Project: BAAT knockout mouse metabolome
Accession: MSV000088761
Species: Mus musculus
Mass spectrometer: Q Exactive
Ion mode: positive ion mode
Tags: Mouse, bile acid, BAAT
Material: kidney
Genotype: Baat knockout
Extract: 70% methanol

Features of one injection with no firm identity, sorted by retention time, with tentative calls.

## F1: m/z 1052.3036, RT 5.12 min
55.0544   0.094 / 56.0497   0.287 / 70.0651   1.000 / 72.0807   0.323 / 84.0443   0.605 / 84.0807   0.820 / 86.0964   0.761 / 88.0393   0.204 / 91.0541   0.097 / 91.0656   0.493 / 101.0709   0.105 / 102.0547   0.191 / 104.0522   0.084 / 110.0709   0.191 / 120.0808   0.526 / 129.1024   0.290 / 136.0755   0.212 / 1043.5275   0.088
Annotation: Low-mass fragments fit 136.0755 C8H10NO+, 129.1024 C6H13N2O+, 120.0808 C8H10N+, 110.0709 C5H8N3+, 102.0547 C4H8NO2+, 101.0709 C4H9N2O+, 91.0541 C7H7+, 88.0393 C3H6NO2+, 86.0964 C5H12N+, 84.0807 C5H10N+, 84.0443 C4H6NO+, 72.0807 C4H10N+, 70.0651 C4H8N+, 56.0497 C3H6N+, 55.0544 C4H7+.

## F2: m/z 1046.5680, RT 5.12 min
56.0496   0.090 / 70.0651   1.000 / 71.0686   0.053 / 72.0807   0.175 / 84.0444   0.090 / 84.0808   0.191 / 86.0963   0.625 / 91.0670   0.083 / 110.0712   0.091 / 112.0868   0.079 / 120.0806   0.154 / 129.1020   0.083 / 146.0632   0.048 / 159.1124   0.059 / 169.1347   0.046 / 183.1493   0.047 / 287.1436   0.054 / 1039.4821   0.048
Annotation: Low-mass fragments fit 159.1124 C7H15N2O2+, 129.1020 C6H13N2O+, 120.0806 C8H10N+, 112.0868 C5H10N3+, 110.0712 C5H8N3+, 86.0963 C5H12N+, 84.0808 C5H10N+, 84.0444 C4H6NO+, 72.0807 C4H10N+, 70.0651 C4H8N+, 56.0496 C3H6N+.

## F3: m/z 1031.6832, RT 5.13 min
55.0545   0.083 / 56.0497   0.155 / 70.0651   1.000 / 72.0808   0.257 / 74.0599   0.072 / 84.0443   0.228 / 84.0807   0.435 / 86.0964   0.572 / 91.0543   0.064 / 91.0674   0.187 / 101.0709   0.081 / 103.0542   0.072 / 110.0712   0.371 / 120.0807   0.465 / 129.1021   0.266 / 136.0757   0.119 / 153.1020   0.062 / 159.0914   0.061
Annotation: Low-mass fragments fit 159.0914 C10H11N2+, 153.1020 C8H13N2O+, 136.0757 C8H10NO+, 129.1021 C6H13N2O+, 120.0807 C8H10N+, 110.0712 C5H8N3+, 103.0542 C8H7+, 101.0709 C4H9N2O+, 91.0543 C7H7+, 86.0964 C5H12N+, 84.0807 C5H10N+, 84.0443 C4H6NO+, 74.0599 C3H8NO+, 72.0808 C4H10N+, 70.0651 C4H8N+, 56.0497 C3H6N+, 55.0545 C4H7+.

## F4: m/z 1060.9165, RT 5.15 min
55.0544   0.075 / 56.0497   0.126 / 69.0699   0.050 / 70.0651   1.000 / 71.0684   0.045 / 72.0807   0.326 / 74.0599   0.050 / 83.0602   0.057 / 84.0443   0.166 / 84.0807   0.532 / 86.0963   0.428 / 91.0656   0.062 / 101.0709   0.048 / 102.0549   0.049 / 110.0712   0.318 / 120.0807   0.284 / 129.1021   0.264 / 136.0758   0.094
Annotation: Low-mass fragments fit 136.0758 C8H10NO+, 129.1021 C6H13N2O+, 120.0807 C8H10N+, 110.0712 C5H8N3+, 86.0963 C5H12N+, 84.0807 C5H10N+, 84.0443 C4H6NO+, 83.0602 C4H7N2+, 74.0599 C3H8NO+, 72.0807 C4H10N+, 70.0651 C4H8N+, 69.0699 C5H9+, 56.0497 C3H6N+, 55.0544 C4H7+.

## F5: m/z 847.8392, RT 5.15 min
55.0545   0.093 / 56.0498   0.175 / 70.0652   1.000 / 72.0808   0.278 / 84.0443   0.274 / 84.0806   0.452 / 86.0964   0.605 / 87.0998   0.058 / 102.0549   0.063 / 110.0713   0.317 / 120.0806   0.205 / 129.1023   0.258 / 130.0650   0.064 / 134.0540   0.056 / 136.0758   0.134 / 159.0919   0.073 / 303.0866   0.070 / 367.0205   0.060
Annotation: Low-mass fragments fit 159.0919 C10H11N2+, 136.0758 C8H10NO+, 130.0650 C9H8N+, 129.1023 C6H13N2O+, 120.0806 C8H10N+, 110.0713 C5H8N3+, 102.0549 C4H8NO2+, 86.0964 C5H12N+, 84.0806 C5H10N+, 84.0443 C4H6NO+, 72.0808 C4H10N+, 70.0652 C4H8N+, 56.0498 C3H6N+, 55.0545 C4H7+.

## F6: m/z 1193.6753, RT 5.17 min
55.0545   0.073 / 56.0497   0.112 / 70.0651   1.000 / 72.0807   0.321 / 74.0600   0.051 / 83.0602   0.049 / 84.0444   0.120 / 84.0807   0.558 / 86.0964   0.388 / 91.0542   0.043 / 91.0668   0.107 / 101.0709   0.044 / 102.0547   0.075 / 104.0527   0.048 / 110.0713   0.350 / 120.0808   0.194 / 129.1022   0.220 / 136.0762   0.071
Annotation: Low-mass fragments fit 129.1022 C6H13N2O+, 120.0808 C8H10N+, 110.0713 C5H8N3+, 102.0547 C4H8NO2+, 86.0964 C5H12N+, 84.0807 C5H10N+, 84.0444 C4H6NO+, 74.0600 C3H8NO+, 72.0807 C4H10N+, 70.0651 C4H8N+, 56.0497 C3H6N+, 55.0545 C4H7+.

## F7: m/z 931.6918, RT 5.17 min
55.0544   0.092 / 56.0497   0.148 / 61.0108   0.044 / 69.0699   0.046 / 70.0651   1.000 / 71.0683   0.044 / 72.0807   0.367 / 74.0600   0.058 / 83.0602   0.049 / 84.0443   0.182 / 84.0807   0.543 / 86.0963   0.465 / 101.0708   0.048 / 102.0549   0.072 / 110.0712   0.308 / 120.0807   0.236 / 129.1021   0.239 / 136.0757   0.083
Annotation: Low-mass fragments fit 136.0757 C8H10NO+, 129.1021 C6H13N2O+, 120.0807 C8H10N+, 110.0712 C5H8N3+, 102.0549 C4H8NO2+, 86.0963 C5H12N+, 84.0807 C5H10N+, 84.0443 C4H6NO+, 74.0600 C3H8NO+, 72.0807 C4H10N+, 70.0651 C4H8N+, 56.0497 C3H6N+, 55.0544 C4H7+.

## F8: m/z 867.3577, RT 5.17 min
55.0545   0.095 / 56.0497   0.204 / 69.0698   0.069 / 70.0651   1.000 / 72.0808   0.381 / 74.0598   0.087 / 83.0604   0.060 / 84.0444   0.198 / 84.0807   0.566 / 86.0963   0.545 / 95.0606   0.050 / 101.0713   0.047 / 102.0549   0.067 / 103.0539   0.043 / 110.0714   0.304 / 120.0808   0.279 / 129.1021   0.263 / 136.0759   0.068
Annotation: Low-mass fragments fit 136.0759 C8H10NO+, 129.1021 C6H13N2O+, 120.0808 C8H10N+, 110.0714 C5H8N3+, 102.0549 C4H8NO2+, 95.0606 C5H7N2+, 86.0963 C5H12N+, 84.0807 C5H10N+, 84.0444 C4H6NO+, 83.0604 C4H7N2+, 74.0598 C3H8NO+, 72.0808 C4H10N+, 70.0651 C4H8N+, 69.0698 C5H9+, 56.0497 C3H6N+, 55.0545 C4H7+.

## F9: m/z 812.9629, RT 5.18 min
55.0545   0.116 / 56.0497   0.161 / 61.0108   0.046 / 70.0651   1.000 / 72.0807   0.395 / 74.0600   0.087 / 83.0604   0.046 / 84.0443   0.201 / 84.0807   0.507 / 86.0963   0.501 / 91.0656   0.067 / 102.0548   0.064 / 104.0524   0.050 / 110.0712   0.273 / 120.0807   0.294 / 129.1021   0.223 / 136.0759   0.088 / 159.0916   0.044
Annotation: Low-mass fragments fit 136.0759 C8H10NO+, 129.1021 C6H13N2O+, 120.0807 C8H10N+, 110.0712 C5H8N3+, 102.0548 C4H8NO2+, 86.0963 C5H12N+, 84.0807 C5H10N+, 84.0443 C4H6NO+, 74.0600 C3H8NO+, 72.0807 C4H10N+, 70.0651 C4H8N+, 56.0497 C3H6N+, 55.0545 C4H7+.

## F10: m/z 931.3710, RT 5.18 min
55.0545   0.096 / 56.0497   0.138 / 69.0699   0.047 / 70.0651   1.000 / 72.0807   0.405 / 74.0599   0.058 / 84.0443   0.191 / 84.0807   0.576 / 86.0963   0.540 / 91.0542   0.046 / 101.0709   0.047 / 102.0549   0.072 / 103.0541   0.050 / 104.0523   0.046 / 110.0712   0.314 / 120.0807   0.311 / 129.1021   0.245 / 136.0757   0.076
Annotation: Low-mass fragments fit 136.0757 C8H10NO+, 129.1021 C6H13N2O+, 120.0807 C8H10N+, 110.0712 C5H8N3+, 103.0541 C8H7+, 102.0549 C4H8NO2+, 86.0963 C5H12N+, 84.0807 C5H10N+, 84.0443 C4H6NO+, 74.0599 C3H8NO+, 72.0807 C4H10N+, 70.0651 C4H8N+, 56.0497 C3H6N+, 55.0545 C4H7+.

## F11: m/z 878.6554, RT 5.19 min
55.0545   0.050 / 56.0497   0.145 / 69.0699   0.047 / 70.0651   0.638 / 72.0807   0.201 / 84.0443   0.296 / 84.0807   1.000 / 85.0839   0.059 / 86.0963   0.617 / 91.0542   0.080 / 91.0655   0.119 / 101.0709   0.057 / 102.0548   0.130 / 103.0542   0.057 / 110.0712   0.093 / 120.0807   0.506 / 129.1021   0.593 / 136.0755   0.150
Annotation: Low-mass fragments fit 136.0755 C8H10NO+, 129.1021 C6H13N2O+, 120.0807 C8H10N+, 110.0712 C5H8N3+, 103.0542 C8H7+, 102.0548 C4H8NO2+, 101.0709 C4H9N2O+, 91.0542 C7H7+, 86.0963 C5H12N+, 84.0807 C5H10N+, 84.0443 C4H6NO+, 72.0807 C4H10N+, 70.0651 C4H8N+, 56.0497 C3H6N+, 55.0545 C4H7+.

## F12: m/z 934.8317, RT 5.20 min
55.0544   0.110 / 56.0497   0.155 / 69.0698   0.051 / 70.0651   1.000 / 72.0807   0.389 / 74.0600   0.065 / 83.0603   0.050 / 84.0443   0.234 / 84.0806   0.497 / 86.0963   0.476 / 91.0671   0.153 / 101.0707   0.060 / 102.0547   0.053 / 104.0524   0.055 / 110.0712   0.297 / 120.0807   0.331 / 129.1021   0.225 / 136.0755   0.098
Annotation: Low-mass fragments fit 136.0755 C8H10NO+, 129.1021 C6H13N2O+, 120.0807 C8H10N+, 110.0712 C5H8N3+, 102.0547 C4H8NO2+, 101.0707 C4H9N2O+, 86.0963 C5H12N+, 84.0806 C5H10N+, 84.0443 C4H6NO+, 83.0603 C4H7N2+, 74.0600 C3H8NO+, 72.0807 C4H10N+, 70.0651 C4H8N+, 69.0698 C5H9+, 56.0497 C3H6N+, 55.0544 C4H7+.

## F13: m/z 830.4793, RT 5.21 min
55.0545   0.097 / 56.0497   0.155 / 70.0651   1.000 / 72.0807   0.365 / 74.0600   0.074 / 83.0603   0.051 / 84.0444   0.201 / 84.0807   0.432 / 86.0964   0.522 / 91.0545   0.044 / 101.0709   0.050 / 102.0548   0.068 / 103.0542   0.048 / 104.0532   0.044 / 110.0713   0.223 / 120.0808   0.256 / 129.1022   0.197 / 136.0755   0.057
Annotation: Low-mass fragments fit 136.0755 C8H10NO+, 129.1022 C6H13N2O+, 120.0808 C8H10N+, 110.0713 C5H8N3+, 102.0548 C4H8NO2+, 86.0964 C5H12N+, 84.0807 C5H10N+, 84.0444 C4H6NO+, 83.0603 C4H7N2+, 74.0600 C3H8NO+, 72.0807 C4H10N+, 70.0651 C4H8N+, 56.0497 C3H6N+, 55.0545 C4H7+.

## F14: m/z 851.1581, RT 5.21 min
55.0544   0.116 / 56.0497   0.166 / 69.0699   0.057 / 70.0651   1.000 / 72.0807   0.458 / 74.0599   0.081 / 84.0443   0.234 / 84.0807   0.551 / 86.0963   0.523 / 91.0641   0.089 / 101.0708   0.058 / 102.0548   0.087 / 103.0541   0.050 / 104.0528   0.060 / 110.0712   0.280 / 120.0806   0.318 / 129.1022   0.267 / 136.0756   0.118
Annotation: Low-mass fragments fit 136.0756 C8H10NO+, 129.1022 C6H13N2O+, 120.0806 C8H10N+, 110.0712 C5H8N3+, 103.0541 C8H7+, 102.0548 C4H8NO2+, 101.0708 C4H9N2O+, 86.0963 C5H12N+, 84.0807 C5H10N+, 84.0443 C4H6NO+, 74.0599 C3H8NO+, 72.0807 C4H10N+, 70.0651 C4H8N+, 69.0699 C5H9+, 56.0497 C3H6N+, 55.0544 C4H7+.

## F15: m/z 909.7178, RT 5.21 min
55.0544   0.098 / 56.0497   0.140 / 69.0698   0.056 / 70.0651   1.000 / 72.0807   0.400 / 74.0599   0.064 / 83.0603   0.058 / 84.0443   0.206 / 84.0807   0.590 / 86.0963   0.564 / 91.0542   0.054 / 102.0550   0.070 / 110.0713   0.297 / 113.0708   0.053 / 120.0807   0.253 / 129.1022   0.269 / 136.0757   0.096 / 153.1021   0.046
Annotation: Low-mass fragments fit 136.0757 C8H10NO+, 129.1022 C6H13N2O+, 120.0807 C8H10N+, 113.0708 C5H9N2O+, 110.0713 C5H8N3+, 102.0550 C4H8NO2+, 91.0542 C7H7+, 86.0963 C5H12N+, 84.0807 C5H10N+, 84.0443 C4H6NO+, 83.0603 C4H7N2+, 74.0599 C3H8NO+, 72.0807 C4H10N+, 70.0651 C4H8N+, 69.0698 C5H9+, 56.0497 C3H6N+, 55.0544 C4H7+.

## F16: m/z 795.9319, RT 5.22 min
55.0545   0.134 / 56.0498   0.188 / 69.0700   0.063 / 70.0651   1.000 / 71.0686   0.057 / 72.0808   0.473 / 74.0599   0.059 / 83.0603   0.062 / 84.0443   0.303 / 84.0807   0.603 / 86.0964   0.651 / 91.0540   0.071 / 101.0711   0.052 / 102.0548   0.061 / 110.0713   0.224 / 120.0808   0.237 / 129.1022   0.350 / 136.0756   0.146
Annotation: Low-mass fragments fit 136.0756 C8H10NO+, 129.1022 C6H13N2O+, 120.0808 C8H10N+, 110.0713 C5H8N3+, 102.0548 C4H8NO2+, 101.0711 C4H9N2O+, 91.0540 C7H7+, 86.0964 C5H12N+, 84.0807 C5H10N+, 84.0443 C4H6NO+, 83.0603 C4H7N2+, 74.0599 C3H8NO+, 72.0808 C4H10N+, 70.0651 C4H8N+, 69.0700 C5H9+, 56.0498 C3H6N+, 55.0545 C4H7+.

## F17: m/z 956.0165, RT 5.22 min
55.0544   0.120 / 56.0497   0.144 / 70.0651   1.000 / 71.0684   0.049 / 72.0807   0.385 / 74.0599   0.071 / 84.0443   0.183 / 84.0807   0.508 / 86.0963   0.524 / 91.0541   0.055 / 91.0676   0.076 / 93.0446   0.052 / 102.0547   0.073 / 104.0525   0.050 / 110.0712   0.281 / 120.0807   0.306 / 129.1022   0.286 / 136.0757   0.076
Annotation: Low-mass fragments fit 136.0757 C8H10NO+, 129.1022 C6H13N2O+, 120.0807 C8H10N+, 110.0712 C5H8N3+, 102.0547 C4H8NO2+, 93.0446 C5H5N2+, 91.0541 C7H7+, 86.0963 C5H12N+, 84.0807 C5H10N+, 84.0443 C4H6NO+, 74.0599 C3H8NO+, 72.0807 C4H10N+, 70.0651 C4H8N+, 56.0497 C3H6N+, 55.0544 C4H7+.

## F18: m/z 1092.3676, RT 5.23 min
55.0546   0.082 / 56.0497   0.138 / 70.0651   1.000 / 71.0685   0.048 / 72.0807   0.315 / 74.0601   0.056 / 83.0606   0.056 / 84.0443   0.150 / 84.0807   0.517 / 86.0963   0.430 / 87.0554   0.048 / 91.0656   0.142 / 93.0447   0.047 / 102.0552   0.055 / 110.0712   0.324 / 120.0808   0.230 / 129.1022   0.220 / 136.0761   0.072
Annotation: Low-mass fragments fit 136.0761 C8H10NO+, 129.1022 C6H13N2O+, 120.0808 C8H10N+, 110.0712 C5H8N3+, 102.0552 C4H8NO2+, 86.0963 C5H12N+, 84.0807 C5H10N+, 84.0443 C4H6NO+, 83.0606 C4H7N2+, 74.0601 C3H8NO+, 72.0807 C4H10N+, 70.0651 C4H8N+, 56.0497 C3H6N+, 55.0546 C4H7+.

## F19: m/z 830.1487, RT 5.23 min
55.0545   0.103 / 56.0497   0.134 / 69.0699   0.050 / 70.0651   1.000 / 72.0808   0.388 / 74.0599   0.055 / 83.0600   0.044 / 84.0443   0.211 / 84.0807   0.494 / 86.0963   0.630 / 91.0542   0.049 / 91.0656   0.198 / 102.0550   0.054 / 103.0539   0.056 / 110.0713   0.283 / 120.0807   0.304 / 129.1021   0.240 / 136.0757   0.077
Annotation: Low-mass fragments fit 136.0757 C8H10NO+, 129.1021 C6H13N2O+, 120.0807 C8H10N+, 110.0713 C5H8N3+, 103.0539 C8H7+, 102.0550 C4H8NO2+, 86.0963 C5H12N+, 84.0807 C5H10N+, 84.0443 C4H6NO+, 74.0599 C3H8NO+, 72.0808 C4H10N+, 70.0651 C4H8N+, 69.0699 C5H9+, 56.0497 C3H6N+, 55.0545 C4H7+.

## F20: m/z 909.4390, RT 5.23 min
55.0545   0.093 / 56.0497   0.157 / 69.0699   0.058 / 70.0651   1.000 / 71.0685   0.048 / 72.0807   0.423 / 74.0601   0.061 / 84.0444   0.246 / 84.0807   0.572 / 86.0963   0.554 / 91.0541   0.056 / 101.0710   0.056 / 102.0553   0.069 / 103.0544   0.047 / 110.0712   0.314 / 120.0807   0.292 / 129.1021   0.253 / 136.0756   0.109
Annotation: Low-mass fragments fit 136.0756 C8H10NO+, 129.1021 C6H13N2O+, 120.0807 C8H10N+, 110.0712 C5H8N3+, 102.0553 C4H8NO2+, 101.0710 C4H9N2O+, 91.0541 C7H7+, 86.0963 C5H12N+, 84.0807 C5H10N+, 84.0444 C4H6NO+, 74.0601 C3H8NO+, 72.0807 C4H10N+, 70.0651 C4H8N+, 69.0699 C5H9+, 56.0497 C3H6N+, 55.0545 C4H7+.

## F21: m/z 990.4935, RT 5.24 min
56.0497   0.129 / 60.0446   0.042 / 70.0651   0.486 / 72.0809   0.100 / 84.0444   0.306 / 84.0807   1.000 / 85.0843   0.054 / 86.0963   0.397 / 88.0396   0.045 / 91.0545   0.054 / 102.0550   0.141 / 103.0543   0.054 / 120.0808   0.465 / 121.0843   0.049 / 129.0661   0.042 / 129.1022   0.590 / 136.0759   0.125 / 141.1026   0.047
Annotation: Low-mass fragments fit 136.0759 C8H10NO+, 129.1022 C6H13N2O+, 120.0808 C8H10N+, 103.0543 C8H7+, 102.0550 C4H8NO2+, 91.0545 C7H7+, 86.0963 C5H12N+, 84.0807 C5H10N+, 84.0444 C4H6NO+, 72.0809 C4H10N+, 70.0651 C4H8N+, 56.0497 C3H6N+.

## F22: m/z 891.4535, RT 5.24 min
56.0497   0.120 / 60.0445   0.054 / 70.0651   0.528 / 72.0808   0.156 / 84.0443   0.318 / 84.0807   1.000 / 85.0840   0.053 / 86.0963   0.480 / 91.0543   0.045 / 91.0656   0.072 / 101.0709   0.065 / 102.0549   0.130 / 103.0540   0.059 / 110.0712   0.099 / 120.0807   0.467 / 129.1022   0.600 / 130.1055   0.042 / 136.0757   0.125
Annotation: Low-mass fragments fit 136.0757 C8H10NO+, 129.1022 C6H13N2O+, 120.0807 C8H10N+, 110.0712 C5H8N3+, 103.0540 C8H7+, 102.0549 C4H8NO2+, 101.0709 C4H9N2O+, 86.0963 C5H12N+, 84.0807 C5H10N+, 84.0443 C4H6NO+, 72.0808 C4H10N+, 70.0651 C4H8N+, 60.0445 C2H6NO+, 56.0497 C3H6N+.

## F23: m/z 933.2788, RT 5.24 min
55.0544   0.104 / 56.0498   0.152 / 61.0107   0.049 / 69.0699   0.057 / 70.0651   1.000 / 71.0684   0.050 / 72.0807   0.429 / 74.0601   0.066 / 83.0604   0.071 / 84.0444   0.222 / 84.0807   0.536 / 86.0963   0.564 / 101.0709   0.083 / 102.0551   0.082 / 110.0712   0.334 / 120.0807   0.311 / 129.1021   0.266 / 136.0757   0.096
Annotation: Low-mass fragments fit 136.0757 C8H10NO+, 129.1021 C6H13N2O+, 120.0807 C8H10N+, 110.0712 C5H8N3+, 102.0551 C4H8NO2+, 101.0709 C4H9N2O+, 86.0963 C5H12N+, 84.0807 C5H10N+, 84.0444 C4H6NO+, 83.0604 C4H7N2+, 74.0601 C3H8NO+, 72.0807 C4H10N+, 70.0651 C4H8N+, 69.0699 C5H9+, 56.0498 C3H6N+, 55.0544 C4H7+.

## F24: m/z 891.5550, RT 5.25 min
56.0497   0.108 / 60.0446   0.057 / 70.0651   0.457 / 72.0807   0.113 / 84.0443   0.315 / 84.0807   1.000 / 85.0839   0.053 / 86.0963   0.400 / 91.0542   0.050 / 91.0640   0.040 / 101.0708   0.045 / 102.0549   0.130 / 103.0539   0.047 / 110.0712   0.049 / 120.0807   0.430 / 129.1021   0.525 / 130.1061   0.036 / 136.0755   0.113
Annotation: Low-mass fragments fit 136.0755 C8H10NO+, 129.1021 C6H13N2O+, 120.0807 C8H10N+, 102.0549 C4H8NO2+, 91.0542 C7H7+, 86.0963 C5H12N+, 84.0807 C5H10N+, 84.0443 C4H6NO+, 72.0807 C4H10N+, 70.0651 C4H8N+, 60.0446 C2H6NO+, 56.0497 C3H6N+.

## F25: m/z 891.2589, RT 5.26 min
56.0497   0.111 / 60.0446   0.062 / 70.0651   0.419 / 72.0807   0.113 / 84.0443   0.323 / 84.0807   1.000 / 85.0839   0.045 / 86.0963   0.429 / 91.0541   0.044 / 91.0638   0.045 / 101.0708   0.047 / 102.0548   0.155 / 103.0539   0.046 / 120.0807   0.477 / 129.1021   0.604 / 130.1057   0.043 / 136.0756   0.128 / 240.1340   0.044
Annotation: Low-mass fragments fit 136.0756 C8H10NO+, 129.1021 C6H13N2O+, 120.0807 C8H10N+, 102.0548 C4H8NO2+, 86.0963 C5H12N+, 84.0807 C5H10N+, 84.0443 C4H6NO+, 72.0807 C4H10N+, 70.0651 C4H8N+, 60.0446 C2H6NO+, 56.0497 C3H6N+.
